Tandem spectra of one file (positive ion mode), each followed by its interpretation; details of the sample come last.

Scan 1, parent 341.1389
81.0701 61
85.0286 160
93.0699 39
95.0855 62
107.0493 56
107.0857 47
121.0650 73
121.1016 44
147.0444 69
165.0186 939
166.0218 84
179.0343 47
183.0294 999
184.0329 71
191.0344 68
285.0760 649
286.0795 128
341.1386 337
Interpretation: [M+H]+ of C20H20O5; probably 6-Prenylnaringenin, CC(C)=CCc1c(O)cc2c(c1O)C(=O)CC(c1ccc(O)cc1)O2 or a near isomer. Likely class: Flavonoids. Estimated probability 0.88. It comes off at 4.6 min.
Assigned peaks: 81.0701 = C6H9+; 85.0286 = C4H5O2+; 95.0855 = C7H11+; 107.0493 = C7H7O+; 107.0857 = C8H11+; 121.0650 = C8H9O+; 121.1016 = C9H13+; 147.0444 = C9H7O2+ loss of C11H14O3; 165.0186 = C8H5O4+ loss of C12H16O; 179.0343 = C9H7O4+ loss of C11H14O; 183.0294 = C8H7O5+ loss of C12H14; 191.0344 = C10H7O4+ loss of C10H14O; 285.0760 = C16H13O5+ loss of C4H8; 341.1386 = precursor
Ranked candidates for C20H20O5 [M+H]+: 0.30 8-Prenylnaringenin, CC(C)=CCc1c(O)cc(O)c2c1OC(c1ccc(O)cc1)CC2=O; 0.21 6-Prenylnaringenin, CC(C)=CCc1c(O)cc2c(c1O)C(=O)CC(c1ccc(O)cc1)O2; 0.49 none of these

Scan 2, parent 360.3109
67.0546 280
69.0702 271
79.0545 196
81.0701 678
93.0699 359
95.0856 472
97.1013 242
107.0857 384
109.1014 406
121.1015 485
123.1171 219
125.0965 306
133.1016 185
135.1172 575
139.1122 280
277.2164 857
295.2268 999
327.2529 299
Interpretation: C20H42NO4+; most likely C20H38O4 as [M+NH4]+. No structure assigned. Estimated probability 0.82. It comes off at 4.6 min.
Assigned peaks: 67.0546 = C5H7+; 69.0702 = C5H9+; 79.0545 = C6H7+; 81.0701 = C6H9+; 93.0699 = C7H9+; 95.0856 = C7H11+; 97.1013 = C7H13+; 107.0857 = C8H11+; 109.1014 = C8H13+; 121.1015 = C9H13+; 123.1171 = C9H15+; 125.0965 = C8H13O+; 133.1016 = C10H13+; 135.1172 = C10H15+; 139.1122 = C9H15O+

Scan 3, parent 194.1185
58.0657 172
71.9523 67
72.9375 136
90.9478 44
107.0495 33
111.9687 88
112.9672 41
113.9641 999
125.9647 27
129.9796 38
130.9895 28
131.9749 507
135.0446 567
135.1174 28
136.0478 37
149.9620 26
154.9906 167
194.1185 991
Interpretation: Tentative composition C11H16NO2+. This scan alone may not settle the call. Much of the strong signal is not assigned to this ion. It comes off at 4.6 min.

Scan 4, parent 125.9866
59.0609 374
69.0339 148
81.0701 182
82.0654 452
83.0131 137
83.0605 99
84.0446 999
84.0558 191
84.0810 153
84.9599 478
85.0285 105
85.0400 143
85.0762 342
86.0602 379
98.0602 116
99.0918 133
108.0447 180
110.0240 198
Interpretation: Not annotated. It comes off at 4.5 min.

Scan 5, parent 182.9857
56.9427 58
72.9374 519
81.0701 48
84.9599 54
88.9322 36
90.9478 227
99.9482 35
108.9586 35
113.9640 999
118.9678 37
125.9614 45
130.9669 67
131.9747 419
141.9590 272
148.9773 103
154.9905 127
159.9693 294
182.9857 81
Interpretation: Likely inorganic or metal-containing ion. Estimated probability 0.80. It comes off at 4.6 min.

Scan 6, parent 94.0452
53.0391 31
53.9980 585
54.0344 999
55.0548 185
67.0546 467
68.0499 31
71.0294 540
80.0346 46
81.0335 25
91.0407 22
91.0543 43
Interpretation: No confident match or formula. It comes off at 4.7 min.

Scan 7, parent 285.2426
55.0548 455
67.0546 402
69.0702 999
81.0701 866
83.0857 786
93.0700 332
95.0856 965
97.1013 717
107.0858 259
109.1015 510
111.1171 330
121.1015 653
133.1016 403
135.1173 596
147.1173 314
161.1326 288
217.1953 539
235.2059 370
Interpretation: Composition C17H33O3+; not identified further. Likely class: Fatty Acyls. Estimated probability 1.00. It comes off at 4.6 min.
Assigned peaks: 55.0548 = C4H7+; 67.0546 = C5H7+; 69.0702 = C5H9+; 81.0701 = C6H9+; 83.0857 = C6H11+; 93.0700 = C7H9+ loss of C10H24O3; 95.0856 = C7H11+ loss of C10H22O3; 97.1013 = C7H13+ loss of C10H20O3; 107.0858 = C8H11+ loss of C9H22O3; 109.1015 = C8H13+ loss of C9H20O3; 111.1171 = C8H15+ loss of C9H18O3; 121.1015 = C9H13+ loss of C8H20O3; 133.1016 = C10H13+ loss of C7H20O3; 135.1173 = C10H15+ loss of C7H18O3; 147.1173 = C11H15+ loss of C6H18O3; 217.1953 = C16H25+ loss of CH8O3; 235.2059 = C16H27O+ loss of CH6O2

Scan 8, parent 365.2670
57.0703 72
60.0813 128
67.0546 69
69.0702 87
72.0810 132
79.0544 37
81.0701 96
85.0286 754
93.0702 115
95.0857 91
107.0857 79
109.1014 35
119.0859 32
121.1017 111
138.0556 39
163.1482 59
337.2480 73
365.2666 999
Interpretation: C20H38NaO4+; most likely C20H38O4 as [M+Na]+. No structure assigned. This ion alone may not settle the call. Estimated probability 0.76. It comes off at 4.6 min.
Assigned peaks: 57.0703 = C4H9+; 67.0546 = C5H7+; 69.0702 = C5H9+; 79.0544 = C6H7+; 81.0701 = C6H9+; 85.0286 = C4H5O2+; 93.0702 = C7H9+; 95.0857 = C7H11+; 107.0857 = C8H11+; 109.1014 = C8H13+; 119.0859 = C9H11+; 121.1017 = C9H13+; 163.1482 = C12H19+; 365.2666 = precursor

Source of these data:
Source: Mus musculus
Instrument: Q-Exactive
Material: feces
Study: assorted dataset
Keywords: hypoxia atherosclerosis sleep apnea
